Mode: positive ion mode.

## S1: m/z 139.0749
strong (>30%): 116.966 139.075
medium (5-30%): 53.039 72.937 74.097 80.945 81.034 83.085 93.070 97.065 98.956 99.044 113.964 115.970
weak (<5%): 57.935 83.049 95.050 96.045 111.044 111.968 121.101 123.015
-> Precursor loses C2H2O to 97.065, CH2O2 to 93.070. Main product ions: 99.044 C5H7O2+, 97.065 C6H9O+, 93.070 C7H9+, 83.085 C6H11+, 81.034 C5H5O+, 53.039 C4H5+. Likely formula C8H10O2 ([M+H]+, ion C8H11O2+). Much of the strong signal is not assigned to this ion. Elutes at 1.9 min.

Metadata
Source: Homo sapiens
MS platform: Q Exactive
Material: stool
Method: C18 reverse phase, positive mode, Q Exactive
Time: visit 1
Extract: ethanol-water (9:1)
Treatment: baseline (normal sleep)
Project: ONR Primary - Stool
MassIVE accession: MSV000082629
